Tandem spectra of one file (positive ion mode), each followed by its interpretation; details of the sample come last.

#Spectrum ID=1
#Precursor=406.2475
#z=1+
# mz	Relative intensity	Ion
55.0550	30	C4H7+
67.0549	33	C5H7+
83.0864	19	C6H11+
97.1020	40	C7H13+
109.1022	33	C8H13+
125.0974	57	C8H13O+
155.1081	27	C9H15O2+
171.1029	19	C9H15O3+
173.1188	60	C9H17O3+
189.1139	100	C9H17O4+
//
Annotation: Ion C19H36NO8+, likely [M+NH4]+ of C19H32O8; structure open. This scan alone may not settle the call. It comes off at 345 s.
Chance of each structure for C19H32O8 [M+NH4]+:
- 9-(8-carboxyoctanoyloxymethoxy)-9-oxononanoic acid, O=C(O)CCCCCCCC(=O)OCOC(=O)CCCCCCCC(=O)O: 0.16
- O=C(O)CCCCCCCC(=O)OC(CCCCCCCC(=O)O)C(=O)O (in silico): 0.03
- none of these: 0.81

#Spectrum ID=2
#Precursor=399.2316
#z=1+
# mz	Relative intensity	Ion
83.0862	17	C6H11+
107.0501	67	C7H7O+
108.0817	71	C7H10N+
150.0928	25	C9H12NO+
168.1035	100	C9H14NO2+
214.1246	27	C14H16NO+
274.1460	65	C16H20NO3+
275.1777	16
293.1884	44
399.2307	42	precursor
//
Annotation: Ion C23H31N2O4+, likely [M+H]+ of C23H30N2O4; structure open. This scan alone may not settle the call. It comes off at 346 s.

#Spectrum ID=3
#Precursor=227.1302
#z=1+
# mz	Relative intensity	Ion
57.0707	21	C4H9+
81.0707	11	C6H9+
107.0864	16	C8H11+
109.0658	20	C7H9O+
121.1021	27	C9H13+
123.0816	79	C8H11O+
149.0980	21	C10H13O+ loss of C2H6O3
163.1132	13	C11H15O+ loss of CH2O2 + H2O
169.0878	38	C9H13O3+ loss of C3H6O
209.1556	100
//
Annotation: Ion C12H19O4+, likely [M+H]+ of C12H18O4; structure open. It comes off at 347 s.

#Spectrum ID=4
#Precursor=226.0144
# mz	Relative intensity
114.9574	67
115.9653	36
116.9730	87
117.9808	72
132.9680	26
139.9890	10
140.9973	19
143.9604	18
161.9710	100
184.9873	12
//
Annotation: Reads as inorganic or metal-containing ion. It comes off at 347 s.

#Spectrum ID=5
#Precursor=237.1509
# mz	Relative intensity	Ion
95.0864	12	C7H11+
109.1023	9	C8H13+
119.0867	14	C9H11+
123.0816	25	C8H11O+
135.1181	16	C10H15+
137.0974	42	C9H13O+
159.1182	39	C12H15+ loss of C2H6O3
161.0975	16	C11H13O+ loss of C3H8O2
177.1292	24	C12H17O+ loss of C2H4O2
179.1083	100	C11H15O2+ loss of C3H6O
//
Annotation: Ion C14H21O3+, likely [M+H]+ of C14H20O3; structure open. This scan alone may not settle the call. It comes off at 348 s.
Chance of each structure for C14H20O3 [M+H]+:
- CC(=O)C=C(C)C12OOC(C=C1C)CC2(C)C: 0.38
- CC(=O)C=C(C)C12OC1(C)C1OC1CC2(C)C: 0.10
- 4-[5-(4-oxopentan-2-yl)furan-2-yl]pentan-2-one, CC(=O)CC(C)c1ccc(C(C)CC(C)=O)o1: 0.08
- none of these: 0.44

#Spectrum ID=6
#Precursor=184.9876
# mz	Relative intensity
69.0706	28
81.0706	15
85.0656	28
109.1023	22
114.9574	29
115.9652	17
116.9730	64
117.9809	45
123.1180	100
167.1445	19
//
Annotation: Reads as inorganic or metal-containing ion. This scan alone may not settle the call. It comes off at 348 s.

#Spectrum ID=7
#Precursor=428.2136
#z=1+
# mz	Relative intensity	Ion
67.0550	6	C5H7+
81.0707	3
109.1022	7	C8H13+
119.0868	4
123.1179	3
126.0231	4	C2H8NO3S+
137.0975	13	C9H13O+
165.0925	100	C10H13O2+
276.1288	10	C12H22NO4S+
428.2105	3	precursor
//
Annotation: Ion C21H34NO6S+, likely [M+H]+ of C21H33NO6S; structure open. Likely class: Benzopyrans. It comes off at 349 s.
Chance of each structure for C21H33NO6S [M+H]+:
- Cc1c(C)c2c(c(C)c1O)CCC(C)(CCCC(C)C(=O)NCCS(=O)(=O)O)O2 (in silico): 0.18
- none of these: 0.82

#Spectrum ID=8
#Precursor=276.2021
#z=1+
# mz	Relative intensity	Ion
55.0550	23	C4H7+
61.0114	29	C2H5S+
69.0706	24	C5H9+
81.0706	17	C6H9+
83.0863	30	C6H11+
97.1020	16	C7H13+
107.0864	15	C8H11+
163.1496	36	C12H19+
181.1604	27	C12H21O+ loss of C2H9NOS
259.1748	100	C14H27O2S+ loss of NH3
//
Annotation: Best ion formula, uncertain: C14H30NO2S+. This scan alone may not settle the call. It comes off at 349 s.
Chance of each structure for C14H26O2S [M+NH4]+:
- CCCCCCCCCC1CC(=O)OCCS1 (in silico): 0.10
- none of these: 0.90

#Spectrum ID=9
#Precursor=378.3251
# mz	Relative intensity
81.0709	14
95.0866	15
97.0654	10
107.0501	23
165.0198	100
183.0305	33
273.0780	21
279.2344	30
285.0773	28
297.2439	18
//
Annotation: Best ion formula, uncertain: C20H44NO5+. This scan alone may not settle the call. It comes off at 350 s.

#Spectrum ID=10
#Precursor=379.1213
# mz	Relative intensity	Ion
107.0503	19	C7H7O+
141.0197	6	C6H5O4+
147.0454	7	C9H7O2+
153.0196	12	C7H5O4+
165.0199	100	C8H5O4+
183.0306	33	C8H7O5+
273.0785	22	C15H13O5+
279.2336	5
285.0782	47	C16H13O5+ loss of C6H6O
379.1213	46	precursor
//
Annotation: Ion C22H19O6+, likely [M+H]+ of C22H18O6; structure open. This scan alone may not settle the call. It comes off at 351 s.
Chance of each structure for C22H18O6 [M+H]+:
- Phelligrin A, O=C1CC(c2ccc(O)cc2)Oc2cc(O)c(Cc3ccccc3O)c(O)c21: 0.13
- O=C1CC(c2ccc(O)cc2)Oc2c(Cc3ccc(O)cc3)c(O)cc(O)c21: 0.04
- O=C1CC(c2ccc(O)cc2)Oc2c(Cc3ccccc3O)c(O)cc(O)c21 (in silico): 0.03
- none of these: 0.80

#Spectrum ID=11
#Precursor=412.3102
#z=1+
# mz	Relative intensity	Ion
105.0709	9	C8H9+
107.0866	8	C8H11+
119.0866	9	C9H11+
133.1020	8	C10H13+
145.1026	9	C11H13+
171.1188	11	C13H15+
281.2280	16	C21H29+
323.2395	12	C23H31O+ loss of H11NO4
341.2504	100	C23H33O2+ loss of H9NO3
359.2611	50	C23H35O3+ loss of 2 H2O + NH3
//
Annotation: Tentatively Norcholic acid, CC(CC(=O)O)C1CCC2C3C(O)CC4CC(O)CCC4(C)C3CC(O)C12C (C23H38O5, [M+NH4]+). It comes off at 352 s.
Chance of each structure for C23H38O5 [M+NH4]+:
- Norcholic acid, CC(CC(=O)O)C1CCC2C3C(O)CC4CC(O)CCC4(C)C3CC(O)C12C: 0.52
- CC(CCC(=O)O)C1CCC2C1C(O)CC1C2C(O)CC2CC(O)CCC21C: 0.08
- CC(CCC(=O)O)C1CCC2C3C(O)CC4CC(O)CCC4C3CC(O)C12C: 0.05
- Noravicholic acid, CC(CC(=O)O)C1C(O)CC2C3C(O)CC4CC(O)CCC4(C)C3CCC21C: 0.04
- CC(CCC(=O)O)C1C(O)CC2C1CCC1C2C(O)CC2CC(O)CCC21C: 0.04
- none of these: 0.27

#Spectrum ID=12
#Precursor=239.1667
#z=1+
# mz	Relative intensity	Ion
59.0499	8	C3H7O+
101.0607	14	C5H9O2+
105.0346	10	C7H5O+
121.1022	26	C9H13+
123.0817	100	C8H11O+
139.1130	8	C9H15O+
145.1028	8	C11H13+ loss of C3H10O3
163.0767	9
181.1238	14	C11H17O2+ loss of C3H6O
221.1552	9	C14H21O2+ loss of H2O
//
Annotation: Ion C14H23O3+, likely [M+H]+ of C14H22O3; structure open. This scan alone may not settle the call. It comes off at 353 s.

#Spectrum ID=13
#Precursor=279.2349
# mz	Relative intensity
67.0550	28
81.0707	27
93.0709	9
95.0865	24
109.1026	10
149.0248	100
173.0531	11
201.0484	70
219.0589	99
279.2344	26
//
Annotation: Composition C18H31O2+; not identified further. This scan alone may not settle the call. It comes off at 354 s.

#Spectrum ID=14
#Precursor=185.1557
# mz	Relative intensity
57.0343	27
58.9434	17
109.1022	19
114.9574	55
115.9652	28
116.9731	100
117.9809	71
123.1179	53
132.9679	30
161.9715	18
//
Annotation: Composition C11H21O2+; not identified further. This scan alone may not settle the call. Much of the strong signal is not assigned to this ion. It comes off at 355 s.

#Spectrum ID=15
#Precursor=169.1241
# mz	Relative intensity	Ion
81.0706	10	C6H9+ loss of C4H8O2
85.0292	100	C4H5O2+ loss of C6H12
93.9288	3
95.0863	4	C7H11+ loss of C3H6O2
109.0656	17	C7H9O+ loss of C3H8O
109.1026	3
111.0451	6	C6H7O2+ loss of C4H10
123.0818	9	C8H11O+ loss of C2H6O
123.1182	3
141.1399	3
//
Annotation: Best ion formula, uncertain: C10H17O2+. It comes off at 359 s.

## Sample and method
Species: Mus musculus
MS platform: Q Exactive
Study: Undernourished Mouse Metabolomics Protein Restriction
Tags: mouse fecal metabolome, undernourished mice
